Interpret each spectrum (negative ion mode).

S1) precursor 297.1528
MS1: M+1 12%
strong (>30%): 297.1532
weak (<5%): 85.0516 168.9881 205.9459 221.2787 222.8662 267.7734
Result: Composition C16H25O3S-; not identified further. A better scan would help confirm this. Retention time: 3.0 min.

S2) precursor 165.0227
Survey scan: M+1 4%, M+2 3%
strong (>30%): 96.9601 [HO4S- loss of C5H8] 165.0229 [C5H9O4S- precursor]
medium (5-30%): 95.9524
Result: Ion formula probably C5H9O4S-. Retention time: 3.0 min.
Chance of each structure for C5H10O4S [M-H]-: 0.22 [(3-methylbut-2-en-1-yl)oxy]sulfonic acid, CC(C)=CCOS(=O)(=O)O; 0.78 not listed

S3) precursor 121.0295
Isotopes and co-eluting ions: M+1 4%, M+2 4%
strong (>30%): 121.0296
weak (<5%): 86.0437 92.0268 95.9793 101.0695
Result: Likely formula C7H6O2 ([M-H]-, ion C7H5O2-). Retention time: 3.0 min.

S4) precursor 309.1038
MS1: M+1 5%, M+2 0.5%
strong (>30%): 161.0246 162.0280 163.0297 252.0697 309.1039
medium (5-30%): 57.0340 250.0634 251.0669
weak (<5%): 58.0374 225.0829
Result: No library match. Tentative formulas, best first: C11H22N2O4PS- (score 0.44, explains 81%). By mass alone: 57.0340 C3H5O-. Retention time: 3.1 min.

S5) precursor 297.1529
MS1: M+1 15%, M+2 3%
strong (>30%): 297.1532 [C16H25O3S- precursor]
weak (<5%): 183.0122 [C8H7O3S- loss of C8H18] 184.0200 [C8H8O3S-•]
Result: [M-H]- of C16H26O3S; a weak lead is 4-decan-3-ylbenzenesulfonic acid, CCCCCCCC(CC)c1ccc(S(=O)(=O)O)cc1 or something close to it. Retention time: 2.9 min.
Chance of each structure for C16H26O3S [M-H]-: 0.18 4-decan-2-ylbenzenesulfonic acid, CCCCCCCCC(C)c1ccc(S(=O)(=O)O)cc1; 0.07 4-decan-3-ylbenzenesulfonic acid, CCCCCCCC(CC)c1ccc(S(=O)(=O)O)cc1; 0.05 C10-LAS, CCCCCCC(CCC)c1ccc(S(=O)(=O)O)cc1; 0.03 4-decan-5-ylbenzenesulfonic acid, CCCCCC(CCCC)c1ccc(S(=O)(=O)O)cc1; 0.67 not listed

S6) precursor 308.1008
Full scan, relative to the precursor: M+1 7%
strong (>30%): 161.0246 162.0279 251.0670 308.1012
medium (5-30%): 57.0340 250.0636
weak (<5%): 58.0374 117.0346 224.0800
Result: Composition C19H15O4-; not identified further. The selected precursor is its M+1 isotope peak. Retention time: 3.0 min.

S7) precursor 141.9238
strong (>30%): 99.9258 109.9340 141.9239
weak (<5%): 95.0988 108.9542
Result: Likely inorganic or metal-containing ion. Retention time: 3.1 min.

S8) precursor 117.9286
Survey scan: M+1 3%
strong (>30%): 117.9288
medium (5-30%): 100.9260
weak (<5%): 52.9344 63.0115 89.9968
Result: Likely inorganic or metal-containing ion. Retention time: 3.1 min.

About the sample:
Organism or sample type: Mus musculus
Acquired on: Thermo Exactive Plus Orbitrap
Run details: treatment: cystine starvation; method: HILIC, negative mode; material: bone marrow-derived macrophages; time: 9 h; genotype: wild type; chromatography: HILIC; XBridge BEH Amide (150 x 2.1mm, 2.5um)
Study: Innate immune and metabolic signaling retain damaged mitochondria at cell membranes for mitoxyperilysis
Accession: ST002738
